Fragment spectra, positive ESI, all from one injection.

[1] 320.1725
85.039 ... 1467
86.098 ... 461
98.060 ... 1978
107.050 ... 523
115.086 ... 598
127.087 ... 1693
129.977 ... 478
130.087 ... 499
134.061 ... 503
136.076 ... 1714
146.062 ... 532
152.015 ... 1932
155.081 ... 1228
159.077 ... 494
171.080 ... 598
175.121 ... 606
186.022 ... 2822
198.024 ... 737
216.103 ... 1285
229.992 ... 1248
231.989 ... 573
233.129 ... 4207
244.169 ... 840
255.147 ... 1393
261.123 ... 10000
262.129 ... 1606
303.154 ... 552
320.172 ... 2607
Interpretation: Ion formula probably C15H22N5O3+. Elutes at 1.0 min.
Annotated peaks: 85.039 C3H5N2O+; 98.060 C5H8NO+; 107.050 C7H7O+; 127.087 C6H11N2O+ (loss of C9H11N3O2); 130.087 C6H12NO2+ (loss of C9H10N4O); 134.061 C8H8NO+ (loss of C7H14N4O2); 136.076 C8H10NO+ (loss of C7H12N4O2); 155.081 C7H11N2O2+ (loss of C8H11N3O); 159.077 C6H11N2O3+ (loss of C9H11N3); 171.080 C12H11O+ (loss of C3H11N5O2); 216.103 C13H14NO2+ (loss of C2H8N4O); 233.129 C13H17N2O2+ (loss of C2H5N3O); 255.147 C11H19N4O3+ (loss of C4H3N); 261.123 C14H17N2O3+ (loss of CH5N3); 320.172 C15H22N5O3+ precursor
Structure candidates, most likely first: N=C(N)NCCCC1NC(=O)C(Cc2ccc(O)cc2)NC1=O as [M+H]+, p=0.40; Kyotorphin, N=C(N)NCCCC(NC(=O)C(N)Cc1ccc(O)cc1)C(=O)O as [M+H-H2O]+, p=0.05; something else, p=0.55

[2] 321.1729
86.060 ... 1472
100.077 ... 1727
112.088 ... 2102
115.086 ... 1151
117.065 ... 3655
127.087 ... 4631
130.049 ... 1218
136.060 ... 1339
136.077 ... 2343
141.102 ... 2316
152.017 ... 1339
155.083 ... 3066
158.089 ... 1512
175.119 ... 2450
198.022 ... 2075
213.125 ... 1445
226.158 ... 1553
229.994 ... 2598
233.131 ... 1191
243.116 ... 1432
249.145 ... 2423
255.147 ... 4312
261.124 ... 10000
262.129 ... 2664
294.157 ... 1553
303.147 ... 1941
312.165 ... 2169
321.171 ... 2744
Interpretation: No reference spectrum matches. No formula scored well. Low-mass fragments fit 115.086 C5H11N2O+, 100.077 C5H10NO+, 86.060 C4H8NO+. Elutes at 0.9 min.

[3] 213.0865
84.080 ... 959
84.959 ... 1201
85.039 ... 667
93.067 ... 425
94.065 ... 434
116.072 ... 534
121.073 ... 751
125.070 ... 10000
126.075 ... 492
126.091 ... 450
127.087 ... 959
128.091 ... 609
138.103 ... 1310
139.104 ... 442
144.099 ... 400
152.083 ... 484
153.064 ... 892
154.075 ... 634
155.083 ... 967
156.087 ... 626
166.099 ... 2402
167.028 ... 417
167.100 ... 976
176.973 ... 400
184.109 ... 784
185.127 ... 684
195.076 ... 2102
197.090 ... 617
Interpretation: The ion is C9H13N2O4+. This scan alone may not settle the call. Elutes at 1.0 min.

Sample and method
Species: Bifidobacterium angulatum
Mass spectrometer: maXis
Study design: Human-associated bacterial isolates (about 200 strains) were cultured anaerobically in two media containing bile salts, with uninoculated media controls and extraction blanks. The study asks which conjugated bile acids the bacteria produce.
Extract: methanol
Method: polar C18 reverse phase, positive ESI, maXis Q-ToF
Material: bacterial culture
Medium: fecal culture medium with bile salts
Time: 72 h anaerobic incubation
Strain: Bifidobacterium angulatum F16_22
Study: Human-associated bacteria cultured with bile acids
